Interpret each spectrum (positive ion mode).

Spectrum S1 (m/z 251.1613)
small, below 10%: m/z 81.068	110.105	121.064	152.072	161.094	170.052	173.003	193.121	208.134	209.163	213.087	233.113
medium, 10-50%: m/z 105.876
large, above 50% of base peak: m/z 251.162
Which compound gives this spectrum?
Tentative composition C13H24NaO3+. A better scan would help confirm this. RT 221 s.

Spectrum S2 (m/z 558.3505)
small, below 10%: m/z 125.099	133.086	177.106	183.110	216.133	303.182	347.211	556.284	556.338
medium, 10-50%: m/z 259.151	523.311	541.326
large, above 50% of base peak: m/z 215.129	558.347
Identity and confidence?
Precursor loses H2O + NH3 to 523.311. Low-mass fragments fit 133.086 C6H13O3+. RT 221 s.

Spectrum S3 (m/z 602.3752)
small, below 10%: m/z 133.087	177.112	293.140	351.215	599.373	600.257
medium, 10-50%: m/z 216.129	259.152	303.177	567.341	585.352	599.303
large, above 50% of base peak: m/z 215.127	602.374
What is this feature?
Tentative composition C27H56NO13+. A better scan would help confirm this. RT 224 s.

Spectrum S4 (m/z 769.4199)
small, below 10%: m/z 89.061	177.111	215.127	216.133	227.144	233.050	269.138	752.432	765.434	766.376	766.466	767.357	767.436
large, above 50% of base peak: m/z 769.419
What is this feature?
Tentative composition C34H66NaO17+. This ion alone may not settle the call. RT 224 s.

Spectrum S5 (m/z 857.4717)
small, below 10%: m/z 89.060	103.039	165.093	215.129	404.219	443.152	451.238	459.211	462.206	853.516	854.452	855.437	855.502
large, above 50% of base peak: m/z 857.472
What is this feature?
Low-mass fragments fit 103.039 C4H7O3+, 89.060 C4H9O2+. RT 225 s.

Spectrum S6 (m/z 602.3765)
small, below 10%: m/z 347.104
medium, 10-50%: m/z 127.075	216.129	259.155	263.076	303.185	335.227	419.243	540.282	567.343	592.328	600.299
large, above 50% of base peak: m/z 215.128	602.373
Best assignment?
Tentative composition C27H56NO13+. A better scan would help confirm this. Estimated probability 0.73. RT 225 s.
Candidates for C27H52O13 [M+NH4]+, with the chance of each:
C#CCOCCOCCOCCOCCOCCOCCOCCOCCOCCOCCOCCOCCO: 0.27
other: 0.73
Assigned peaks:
602.373: C27H56NO13+ precursor
263.076: C10H15O8+
259.155: C16H21NO2+•
215.128: C11H19O4+
127.075: C7H11O2+

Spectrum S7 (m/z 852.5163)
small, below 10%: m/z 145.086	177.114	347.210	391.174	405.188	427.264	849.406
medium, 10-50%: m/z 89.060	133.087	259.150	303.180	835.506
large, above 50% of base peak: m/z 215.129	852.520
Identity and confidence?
Low-mass fragments fit 89.060 C4H9O2+. RT 226 s.

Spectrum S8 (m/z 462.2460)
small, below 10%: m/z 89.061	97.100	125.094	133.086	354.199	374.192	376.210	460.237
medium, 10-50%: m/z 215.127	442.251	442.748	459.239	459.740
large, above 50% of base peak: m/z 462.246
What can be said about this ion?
Low-mass fragments fit 133.086 C6H13O3+. RT 228 s.

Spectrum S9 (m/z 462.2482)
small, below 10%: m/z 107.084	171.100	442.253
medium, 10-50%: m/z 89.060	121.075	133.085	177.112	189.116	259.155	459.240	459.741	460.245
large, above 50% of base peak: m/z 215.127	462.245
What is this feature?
Low-mass fragments fit 89.060 C4H9O2+. Candidate ion formulas, none certain: C25H36NO7+ (38% of fragment height). RT 229 s.

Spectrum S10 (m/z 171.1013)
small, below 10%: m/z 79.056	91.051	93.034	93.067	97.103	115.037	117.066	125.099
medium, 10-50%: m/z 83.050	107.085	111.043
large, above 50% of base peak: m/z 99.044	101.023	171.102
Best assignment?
Likely formula C9H14O3 ([M+H]+, ion C9H15O3+). A better scan would help confirm this. Estimated probability 0.70. RT 230 s.
Assigned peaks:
171.102: C9H15O3+ precursor
107.085: C8H11+
101.023: C4H5O3+
99.044: C5H7O2+
93.034: C6H5O+
83.050: C5H7O+

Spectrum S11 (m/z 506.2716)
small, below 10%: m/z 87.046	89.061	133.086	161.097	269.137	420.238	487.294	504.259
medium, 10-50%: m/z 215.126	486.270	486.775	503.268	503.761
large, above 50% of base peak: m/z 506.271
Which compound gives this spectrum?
Tentative composition C25H41NNaO8+. This ion alone may not settle the call. RT 231 s.

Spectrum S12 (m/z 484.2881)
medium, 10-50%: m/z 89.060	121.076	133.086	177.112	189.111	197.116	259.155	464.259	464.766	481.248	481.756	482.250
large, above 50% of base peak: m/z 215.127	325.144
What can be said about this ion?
Tentative composition C25H42NO8+. A better scan would help confirm this. RT 232 s.

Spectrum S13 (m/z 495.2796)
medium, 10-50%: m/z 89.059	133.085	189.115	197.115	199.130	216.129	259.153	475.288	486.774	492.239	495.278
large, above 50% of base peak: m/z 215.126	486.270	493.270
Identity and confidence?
Tentative composition C23H43O11+. A better scan would help confirm this. Much of the strong signal is not assigned to this ion. RT 232 s.

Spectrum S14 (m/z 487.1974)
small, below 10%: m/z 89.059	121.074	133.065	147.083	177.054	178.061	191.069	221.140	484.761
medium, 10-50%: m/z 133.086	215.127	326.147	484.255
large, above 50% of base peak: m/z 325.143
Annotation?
Tentative composition C26H31O9+. A better scan would help confirm this. Estimated probability 0.84. RT 233 s.
Assigned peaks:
325.143: C20H21O4+
215.127: C11H19O4+
177.054: C10H9O3+
133.086: C6H13O3+
133.065: C9H9O+
89.059: C4H9O2+

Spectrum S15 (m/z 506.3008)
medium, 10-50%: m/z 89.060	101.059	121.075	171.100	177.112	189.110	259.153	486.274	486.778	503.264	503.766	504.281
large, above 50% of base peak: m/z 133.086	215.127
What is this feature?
Low-mass fragments fit 133.086 C6H13O3+, 121.075 C7H9N2+, 101.059 C5H9O2+, 89.060 C4H9O2+. RT 233 s.
